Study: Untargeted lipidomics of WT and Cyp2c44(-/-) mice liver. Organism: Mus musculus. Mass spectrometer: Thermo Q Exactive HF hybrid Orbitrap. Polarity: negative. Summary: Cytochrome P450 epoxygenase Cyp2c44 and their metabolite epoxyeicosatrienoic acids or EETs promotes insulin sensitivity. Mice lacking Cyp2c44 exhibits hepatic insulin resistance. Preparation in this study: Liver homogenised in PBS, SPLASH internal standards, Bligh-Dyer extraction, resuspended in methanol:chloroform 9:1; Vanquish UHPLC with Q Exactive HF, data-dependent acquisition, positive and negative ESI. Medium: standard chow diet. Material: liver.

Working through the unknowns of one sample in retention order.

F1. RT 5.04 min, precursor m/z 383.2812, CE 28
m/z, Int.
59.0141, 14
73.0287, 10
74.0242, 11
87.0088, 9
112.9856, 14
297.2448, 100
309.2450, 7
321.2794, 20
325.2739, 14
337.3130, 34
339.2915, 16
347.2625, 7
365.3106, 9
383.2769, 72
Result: Low-mass fragments fit 87.0088 C3H3O3-, 74.0242 C2H4NO2-, 59.0141 C2H3O2-. The spectrum may be mixed.

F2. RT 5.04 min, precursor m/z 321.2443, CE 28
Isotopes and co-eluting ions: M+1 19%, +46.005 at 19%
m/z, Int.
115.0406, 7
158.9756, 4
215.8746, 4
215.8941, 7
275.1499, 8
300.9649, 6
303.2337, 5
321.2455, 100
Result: Ion formula probably C20H33O3-.

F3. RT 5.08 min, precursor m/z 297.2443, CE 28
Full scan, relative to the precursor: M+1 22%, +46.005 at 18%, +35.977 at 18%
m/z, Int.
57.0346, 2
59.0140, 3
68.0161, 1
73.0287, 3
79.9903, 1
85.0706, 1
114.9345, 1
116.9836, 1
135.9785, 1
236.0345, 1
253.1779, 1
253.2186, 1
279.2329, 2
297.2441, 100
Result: Ion formula probably C18H33O3-. (p = 0.79).
Peaks: 57.0346 C3H5O-; 59.0140 C2H3O2-; 73.0287 C3H5O2-; 253.2186 C16H29O2- (loss of C2H4O); 279.2329 C18H31O2- (loss of H2O); 297.2441 C18H33O3- precursor

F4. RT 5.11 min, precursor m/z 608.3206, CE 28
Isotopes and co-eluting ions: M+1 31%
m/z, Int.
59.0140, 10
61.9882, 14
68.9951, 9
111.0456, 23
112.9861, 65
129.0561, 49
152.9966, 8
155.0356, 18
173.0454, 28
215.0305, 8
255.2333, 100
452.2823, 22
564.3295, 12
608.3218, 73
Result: Precursor loses CO2 to 564.3295. Low-mass fragments fit 155.0356 C7H7O4-, 129.0561 C6H9O3-, 111.0456 C6H7O2-, 59.0140 C2H3O2-.

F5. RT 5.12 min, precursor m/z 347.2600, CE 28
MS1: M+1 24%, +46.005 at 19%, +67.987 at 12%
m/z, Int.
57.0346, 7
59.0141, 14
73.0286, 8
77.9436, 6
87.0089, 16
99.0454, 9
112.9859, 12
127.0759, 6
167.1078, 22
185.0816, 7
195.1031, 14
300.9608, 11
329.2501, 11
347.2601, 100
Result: Ion C22H35O3-, likely [M-H]- of C22H36O3; structure open. (p = 0.88).
Peaks: 57.0346 C3H5O-; 59.0141 C2H3O2-; 73.0286 C3H5O2-; 87.0089 C3H3O3-; 99.0454 C5H7O2-; 127.0759 C7H11O2-; 167.1078 C10H15O2- (loss of C12H20O); 195.1031 C11H15O3- (loss of C11H20); 329.2501 C22H33O2- (loss of H2O); 347.2601 C22H35O3- precursor

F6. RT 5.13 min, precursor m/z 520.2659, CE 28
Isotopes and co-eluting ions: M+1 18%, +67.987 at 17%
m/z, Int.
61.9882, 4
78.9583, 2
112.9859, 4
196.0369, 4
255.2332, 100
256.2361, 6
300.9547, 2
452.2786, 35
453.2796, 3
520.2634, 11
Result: Tentatively the lipid LPE 16:0 (C21H44NO7P, [M-H+HCOONa]-). This ion alone may not settle the call. (p = 0.59).
Peaks: 112.9859 C2H2NaO4-; 196.0369 C3H12NNaO5P-; 255.2332 C16H31O2-; 452.2786 C21H43NO7P- (loss of CHNaO2); 520.2634 C22H44NNaO9P- precursor

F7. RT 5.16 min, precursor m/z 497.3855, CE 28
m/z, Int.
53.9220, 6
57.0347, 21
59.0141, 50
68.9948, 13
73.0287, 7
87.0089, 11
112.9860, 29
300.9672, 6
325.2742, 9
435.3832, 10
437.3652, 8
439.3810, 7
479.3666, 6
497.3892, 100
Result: Low-mass fragments fit 87.0089 C3H3O3-, 59.0141 C2H3O2-, 57.0347 C3H5O-. The spectrum may be mixed.

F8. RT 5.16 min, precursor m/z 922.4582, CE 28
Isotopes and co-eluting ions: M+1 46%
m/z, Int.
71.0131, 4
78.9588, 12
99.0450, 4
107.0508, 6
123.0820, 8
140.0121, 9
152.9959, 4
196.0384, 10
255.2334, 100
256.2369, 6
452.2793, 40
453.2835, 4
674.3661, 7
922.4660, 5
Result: Low-mass fragments fit 123.0820 C8H11O-, 107.0508 C7H7O-.

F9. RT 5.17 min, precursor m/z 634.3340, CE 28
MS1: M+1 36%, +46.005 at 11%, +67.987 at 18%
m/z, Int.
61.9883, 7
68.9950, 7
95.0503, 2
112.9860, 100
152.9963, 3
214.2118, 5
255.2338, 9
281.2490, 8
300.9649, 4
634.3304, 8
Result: Ion formula probably C28H54NNaO11P-. This ion alone may not settle the call. (p = 0.84).
Peaks: 68.9950 CH2NaO2-; 112.9860 C2H2NaO4-; 255.2338 C16H31O2-; 281.2490 C18H33O2-; 634.3304 C28H54NNaO11P- precursor

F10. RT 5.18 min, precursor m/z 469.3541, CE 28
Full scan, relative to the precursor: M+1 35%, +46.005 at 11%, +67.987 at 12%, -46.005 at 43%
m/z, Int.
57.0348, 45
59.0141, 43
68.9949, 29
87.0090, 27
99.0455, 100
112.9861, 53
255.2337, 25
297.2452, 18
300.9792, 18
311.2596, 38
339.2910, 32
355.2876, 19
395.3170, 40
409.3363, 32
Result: Low-mass fragments fit 99.0455 C5H7O2-, 87.0090 C3H3O3-, 59.0141 C2H3O2-, 57.0348 C3H5O-.

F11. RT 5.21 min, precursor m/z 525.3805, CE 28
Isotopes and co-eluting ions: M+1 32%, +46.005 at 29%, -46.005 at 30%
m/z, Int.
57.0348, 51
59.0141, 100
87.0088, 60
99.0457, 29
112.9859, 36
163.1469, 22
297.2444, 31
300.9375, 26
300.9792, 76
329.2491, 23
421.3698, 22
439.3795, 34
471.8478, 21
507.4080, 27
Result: Ion formula probably C30H53O7-.

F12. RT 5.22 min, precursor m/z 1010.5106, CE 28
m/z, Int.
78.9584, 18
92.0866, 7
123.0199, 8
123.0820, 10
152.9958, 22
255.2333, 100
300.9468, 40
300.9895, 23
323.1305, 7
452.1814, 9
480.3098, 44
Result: Low-mass fragments fit 123.0820 C8H11O-, 123.0199 C5H3N2O2-.

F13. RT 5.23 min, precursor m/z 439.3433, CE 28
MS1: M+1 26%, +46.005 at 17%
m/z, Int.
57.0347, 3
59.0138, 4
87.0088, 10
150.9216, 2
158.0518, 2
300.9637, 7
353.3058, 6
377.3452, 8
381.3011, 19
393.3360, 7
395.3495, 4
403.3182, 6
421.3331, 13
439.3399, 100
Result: Formula candidates: C26H47O5- 0.94. Under C26H47O5-: assigned ions: 421.3331 C26H45O4-, 381.3011 C23H41O4-, 353.3058 C22H41O3-, 87.0088 C3H3O3-, 59.0138 C2H3O2-, 57.0347 C3H5O-. Precursor loses H2O to 421.3331.

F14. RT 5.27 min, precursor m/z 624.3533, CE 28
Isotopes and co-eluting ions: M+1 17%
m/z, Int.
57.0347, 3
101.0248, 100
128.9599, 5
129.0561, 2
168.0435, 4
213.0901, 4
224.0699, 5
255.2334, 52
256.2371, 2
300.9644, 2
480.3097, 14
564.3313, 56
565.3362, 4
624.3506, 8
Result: Tentatively the lipid PC 20:1;O (C28H54NO9P, [M+HCOO]-). (p = 0.61).
Peaks: 101.0248 C4H5O3-; 224.0699 C7H15NO5P-; 255.2334 C16H31O2-; 480.3097 C23H47NO7P- (loss of C6H8O4); 564.3313 C27H51NO9P- (loss of C2H4O2); 624.3506 C29H55NO11P- precursor

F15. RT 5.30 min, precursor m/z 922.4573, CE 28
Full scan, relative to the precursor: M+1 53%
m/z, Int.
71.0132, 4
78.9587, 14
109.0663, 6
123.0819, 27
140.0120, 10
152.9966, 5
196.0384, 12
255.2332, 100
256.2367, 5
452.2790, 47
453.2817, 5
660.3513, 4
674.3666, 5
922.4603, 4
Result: Low-mass fragments fit 123.0819 C8H11O-, 109.0663 C7H9O-.

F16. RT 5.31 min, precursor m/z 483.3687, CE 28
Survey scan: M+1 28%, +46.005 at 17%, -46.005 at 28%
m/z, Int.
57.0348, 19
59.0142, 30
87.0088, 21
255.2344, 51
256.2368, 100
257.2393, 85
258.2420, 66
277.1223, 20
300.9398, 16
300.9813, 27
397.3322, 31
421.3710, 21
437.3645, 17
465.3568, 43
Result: Precursor loses CH2O2 to 437.3645. Low-mass fragments fit 87.0088 C3H3O3-, 59.0142 C2H3O2-, 57.0348 C3H5O-.

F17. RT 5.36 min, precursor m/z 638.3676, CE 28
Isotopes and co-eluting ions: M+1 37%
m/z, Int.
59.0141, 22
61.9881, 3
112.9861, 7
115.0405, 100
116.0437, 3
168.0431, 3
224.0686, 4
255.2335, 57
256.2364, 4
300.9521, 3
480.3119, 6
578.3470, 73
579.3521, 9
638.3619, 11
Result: Ion formula probably C30H57NO11P-. Class: Glycerophospholipids. (p = 0.82).
Peaks: 59.0141 C2H3O2-; 115.0405 C5H7O3-; 255.2335 C16H31O2-; 480.3119 C23H47NO7P- (loss of C7H10O4); 578.3470 C28H53NO9P- (loss of C2H4O2); 638.3619 C30H57NO11P- precursor

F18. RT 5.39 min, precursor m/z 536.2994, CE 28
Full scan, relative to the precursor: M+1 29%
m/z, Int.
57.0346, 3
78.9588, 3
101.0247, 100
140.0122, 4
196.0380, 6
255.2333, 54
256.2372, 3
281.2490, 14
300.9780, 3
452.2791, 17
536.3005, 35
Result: Likely the lipid PE 20:1;O (C25H48NO9P, [M-H]-). (p = 0.78).
Peaks: 101.0247 C4H5O3-; 196.0380 C5H11NO5P-; 255.2333 C16H31O2-; 281.2490 C18H33O2-; 452.2791 C21H43NO7P- (loss of C4H4O2); 536.3005 C25H47NO9P- precursor

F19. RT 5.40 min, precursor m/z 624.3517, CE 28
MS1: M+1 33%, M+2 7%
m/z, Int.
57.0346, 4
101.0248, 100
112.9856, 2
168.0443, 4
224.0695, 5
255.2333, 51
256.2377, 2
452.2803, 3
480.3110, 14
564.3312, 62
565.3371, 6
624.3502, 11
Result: Tentatively the lipid PC 20:1;O (C28H54NO9P, [M+HCOO]-). (p = 0.61).
Peaks: 101.0248 C4H5O3-; 224.0695 C7H15NO5P-; 255.2333 C16H31O2-; 480.3110 C23H47NO7P- (loss of C6H8O4); 564.3312 C27H51NO9P- (loss of C2H4O2); 624.3502 C29H55NO11P- precursor

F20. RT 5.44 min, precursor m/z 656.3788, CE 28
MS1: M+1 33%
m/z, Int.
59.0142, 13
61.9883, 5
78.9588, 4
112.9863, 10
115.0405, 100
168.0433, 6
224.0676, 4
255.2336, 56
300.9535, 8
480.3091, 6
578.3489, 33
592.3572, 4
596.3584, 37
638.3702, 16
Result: Ion formula probably C30H59NO12P-. This ion alone may not settle the call. (p = 0.70).
Peaks: 59.0142 C2H3O2-; 115.0405 C5H7O3-; 168.0433 C4H11NO4P-; 255.2336 C16H31O2-; 480.3091 C23H47NO7P- (loss of C7H12O5); 578.3489 C28H53NO9P- (loss of C2H6O3); 596.3584 C28H55NO10P- (loss of C2H4O2); 638.3702 C30H57NO11P- (loss of H2O)

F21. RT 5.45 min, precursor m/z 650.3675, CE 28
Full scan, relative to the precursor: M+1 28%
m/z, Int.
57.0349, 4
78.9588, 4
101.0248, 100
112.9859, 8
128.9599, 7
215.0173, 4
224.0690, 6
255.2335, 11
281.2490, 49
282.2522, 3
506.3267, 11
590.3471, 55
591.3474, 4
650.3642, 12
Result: Tentatively the lipid PC 22:2;O (C30H56NO9P, [M+HCOO]-). (p = 0.69).
Peaks: 101.0248 C4H5O3-; 224.0690 C7H15NO5P-; 255.2335 C16H31O2-; 281.2490 C18H33O2-; 506.3267 C25H49NO7P- (loss of C6H8O4); 590.3471 C29H53NO9P- (loss of C2H4O2); 650.3642 C31H57NO11P- precursor

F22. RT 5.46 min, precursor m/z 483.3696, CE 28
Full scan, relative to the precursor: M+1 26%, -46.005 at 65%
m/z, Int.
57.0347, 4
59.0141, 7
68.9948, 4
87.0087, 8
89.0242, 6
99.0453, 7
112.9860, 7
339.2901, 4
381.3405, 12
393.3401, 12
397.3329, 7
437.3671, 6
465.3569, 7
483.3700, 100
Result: Ion formula probably C28H51O6-. This scan alone may not settle the call.

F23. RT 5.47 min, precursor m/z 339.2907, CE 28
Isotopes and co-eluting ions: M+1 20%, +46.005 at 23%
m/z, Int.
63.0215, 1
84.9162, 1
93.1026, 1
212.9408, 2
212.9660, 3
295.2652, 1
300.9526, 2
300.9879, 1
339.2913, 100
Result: Ion formula probably C21H39O3-.

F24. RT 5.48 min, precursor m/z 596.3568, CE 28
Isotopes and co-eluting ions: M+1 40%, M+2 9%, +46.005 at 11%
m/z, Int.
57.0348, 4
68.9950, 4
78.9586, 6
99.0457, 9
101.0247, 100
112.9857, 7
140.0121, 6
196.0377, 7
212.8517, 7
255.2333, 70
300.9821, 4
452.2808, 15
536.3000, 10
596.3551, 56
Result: Low-mass fragments fit 101.0247 C4H5O3-, 99.0457 C5H7O2-.

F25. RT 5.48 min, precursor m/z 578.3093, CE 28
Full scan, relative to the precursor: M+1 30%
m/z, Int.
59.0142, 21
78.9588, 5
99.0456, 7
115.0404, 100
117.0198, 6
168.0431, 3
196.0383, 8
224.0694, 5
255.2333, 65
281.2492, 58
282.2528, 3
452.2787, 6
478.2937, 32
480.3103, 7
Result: Tentatively the lipid PE 22:2;O2 (C27H50NO10P, [M-H]-). This scan alone may not settle the call. (p = 0.58).
Peaks: 59.0142 C2H3O2-; 78.9588 O3P-; 99.0456 C5H7O2-; 115.0404 C5H7O3-; 117.0198 C4H5O4-; 196.0383 C5H11NO5P-; 224.0694 C7H15NO5P-; 255.2333 C16H31O2-; 281.2492 C18H33O2-; 452.2787 C21H43NO7P- (loss of C6H6O3); 478.2937 C23H45NO7P- (loss of C4H4O3); 480.3103 C23H47NO7P- (loss of C4H2O3)

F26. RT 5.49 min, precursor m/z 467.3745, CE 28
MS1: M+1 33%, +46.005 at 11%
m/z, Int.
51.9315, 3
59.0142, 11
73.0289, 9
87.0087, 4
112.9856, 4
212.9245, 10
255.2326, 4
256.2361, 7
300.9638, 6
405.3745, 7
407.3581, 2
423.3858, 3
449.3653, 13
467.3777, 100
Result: Ion formula probably C28H51O5-. (p = 0.51).
Peaks: 59.0142 C2H3O2-; 73.0289 C3H5O2-; 87.0087 C3H3O3-; 255.2326 C16H31O2-; 405.3745 C27H49O2- (loss of CH2O3); 423.3858 C27H51O3- (loss of CO2); 449.3653 C28H49O4- (loss of H2O); 467.3777 C28H51O5- precursor

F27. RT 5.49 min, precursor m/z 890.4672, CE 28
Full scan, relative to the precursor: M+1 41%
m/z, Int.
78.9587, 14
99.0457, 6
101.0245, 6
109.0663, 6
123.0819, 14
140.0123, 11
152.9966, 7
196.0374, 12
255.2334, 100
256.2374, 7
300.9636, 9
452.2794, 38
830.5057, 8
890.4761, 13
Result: Low-mass fragments fit 123.0819 C8H11O-, 109.0663 C7H9O-, 101.0245 C4H5O3-, 99.0457 C5H7O2-.

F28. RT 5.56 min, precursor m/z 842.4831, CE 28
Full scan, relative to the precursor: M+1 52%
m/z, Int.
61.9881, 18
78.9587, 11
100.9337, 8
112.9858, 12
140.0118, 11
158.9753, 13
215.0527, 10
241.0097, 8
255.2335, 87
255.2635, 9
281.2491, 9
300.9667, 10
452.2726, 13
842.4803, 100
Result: Ion formula probably C43H73NO13P-. (p = 0.75).
Peaks: 78.9587 O3P-; 140.0118 C2H7NO4P-; 255.2335 C16H31O2-; 281.2491 C18H33O2-; 842.4803 C43H73NO13P- precursor

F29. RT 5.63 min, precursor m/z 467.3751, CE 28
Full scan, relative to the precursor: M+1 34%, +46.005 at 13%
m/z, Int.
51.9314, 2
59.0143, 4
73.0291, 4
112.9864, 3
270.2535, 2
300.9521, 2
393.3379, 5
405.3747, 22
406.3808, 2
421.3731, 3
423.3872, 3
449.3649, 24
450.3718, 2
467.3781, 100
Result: Formula candidates: C28H51O5- 0.96. If right, neutral C28H52O5, [M-H]-. Under C28H51O5-: main product ions: 449.3649 C28H49O4-, 405.3747 C27H49O2-, 393.3379 C25H45O3-, 73.0291 C3H5O2-, 59.0143 C2H3O2-. Precursor loses H2O to 449.3649.
